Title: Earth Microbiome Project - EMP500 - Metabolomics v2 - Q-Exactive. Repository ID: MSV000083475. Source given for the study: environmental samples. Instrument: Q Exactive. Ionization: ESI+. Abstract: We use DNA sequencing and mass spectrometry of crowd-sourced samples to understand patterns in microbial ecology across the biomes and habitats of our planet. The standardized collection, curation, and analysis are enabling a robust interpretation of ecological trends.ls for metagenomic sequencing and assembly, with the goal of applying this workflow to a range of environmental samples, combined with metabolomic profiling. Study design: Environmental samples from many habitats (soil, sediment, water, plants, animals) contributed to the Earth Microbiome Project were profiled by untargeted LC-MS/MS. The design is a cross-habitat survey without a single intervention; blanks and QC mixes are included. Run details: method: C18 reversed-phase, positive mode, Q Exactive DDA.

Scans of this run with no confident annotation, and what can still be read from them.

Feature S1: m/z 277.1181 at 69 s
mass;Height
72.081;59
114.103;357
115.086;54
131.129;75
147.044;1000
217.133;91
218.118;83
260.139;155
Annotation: Fragments: 218.118 C13H16NO2+, 147.044 C9H7O2+, 115.086 C5H11N2O+, 72.081 C4H10N+. C14H17N2O4+; most likely C14H16N2O4 as [M+H]+. No structure assigned.

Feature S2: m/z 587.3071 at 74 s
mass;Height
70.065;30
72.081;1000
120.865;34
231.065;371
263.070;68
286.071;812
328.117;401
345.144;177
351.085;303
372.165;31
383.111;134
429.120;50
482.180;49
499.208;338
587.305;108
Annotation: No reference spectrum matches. Formula candidates: C30H43N4O8+, score 0.10. By mass alone: 72.081 C4H10N+.

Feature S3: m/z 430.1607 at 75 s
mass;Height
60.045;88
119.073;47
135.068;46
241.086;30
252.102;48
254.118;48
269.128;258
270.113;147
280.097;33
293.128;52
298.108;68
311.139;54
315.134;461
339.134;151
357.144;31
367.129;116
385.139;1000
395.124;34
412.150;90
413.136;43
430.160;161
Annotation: Fragment formulas: 385.139 C20H21N2O6+, 315.134 C17H19N2O4+. [M+H]+ of C21H23N3O7; a weak lead is NC1Cc2ccc(O)c(c2)Oc2ccc(cc2)CC(C(=O)O)NC(=O)C(CO)NC1=O or something close to it. Likely class: Carboxylic acids and derivatives.
Candidates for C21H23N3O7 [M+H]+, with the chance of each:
NC1Cc2ccc(O)c(c2)Oc2ccc(cc2)CC(C(=O)O)NC(=O)C(CO)NC1=O: 53%
NC1Cc2cc(ccc2O)-c2ccc(O)c(c2)CC(C(=O)O)NC(=O)C(CO)NC1=O: 8%
something else: 39%

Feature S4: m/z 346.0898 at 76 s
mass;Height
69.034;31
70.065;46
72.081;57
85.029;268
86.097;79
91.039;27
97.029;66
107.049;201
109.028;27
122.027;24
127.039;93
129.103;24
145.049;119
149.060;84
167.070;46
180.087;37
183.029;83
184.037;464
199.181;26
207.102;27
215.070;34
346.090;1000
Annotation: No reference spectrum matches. Formula candidates: C10H21NO10P+, score 0.51; C15H17NNaO7+, score 0.26; C12H21KNO8+, score 0.21. Assuming C10H21NO10P+: fragment formulas: 184.037 C4H11NO5P+, 107.049 C7H7O+, 85.029 C4H5O2+. Losses from the precursor: C6H10O5 to 184.037.

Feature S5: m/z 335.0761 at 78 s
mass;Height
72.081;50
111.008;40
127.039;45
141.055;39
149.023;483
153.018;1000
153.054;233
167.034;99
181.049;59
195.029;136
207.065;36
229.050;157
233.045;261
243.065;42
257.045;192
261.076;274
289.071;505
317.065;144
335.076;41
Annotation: Assigned ions: 289.071 C15H13O6+, 153.018 C7H5O4+. [M+H]+ of C16H14O8; a weak lead is Hovenitin II, COc1cc(C2Oc3cc(O)cc(O)c3C(=O)C2O)cc(O)c1O or something close to it. Likely class: Flavonoids.
Candidates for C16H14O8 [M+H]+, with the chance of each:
Hovenitin II, COc1cc(C2Oc3cc(O)cc(O)c3C(=O)C2O)cc(O)c1O: 5%
COc1c(O)cc(C2Oc3cc(O)cc(O)c3C(=O)C2O)cc1O: 5%
COc1c(O)cc(CC2(O)Oc3cc(O)cc(O)c3C2=O)cc1O: 4%
something else: 86%

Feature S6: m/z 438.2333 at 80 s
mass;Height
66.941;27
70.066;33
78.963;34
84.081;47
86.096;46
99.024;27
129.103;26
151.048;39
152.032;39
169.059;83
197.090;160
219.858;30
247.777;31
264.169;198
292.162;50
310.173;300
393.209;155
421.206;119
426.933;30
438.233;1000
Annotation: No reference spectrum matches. No formula scored well. Losses from the precursor: NH3 to 421.206. By mass alone: 86.096 C5H12N+, 84.081 C5H10N+, 70.066 C4H8N+.

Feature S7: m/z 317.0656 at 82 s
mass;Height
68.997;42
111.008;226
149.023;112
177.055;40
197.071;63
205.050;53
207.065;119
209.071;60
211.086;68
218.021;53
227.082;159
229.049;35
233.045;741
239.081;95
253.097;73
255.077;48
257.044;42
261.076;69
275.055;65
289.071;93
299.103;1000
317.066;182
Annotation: Peaks explained: 233.045 C12H9O5+, 111.008 C5H3O3+. Best ion formula, uncertain: C16H13O7+.

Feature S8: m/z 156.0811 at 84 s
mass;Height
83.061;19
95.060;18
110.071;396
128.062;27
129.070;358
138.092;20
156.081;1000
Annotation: Best ion formula, uncertain: C11H10N+.
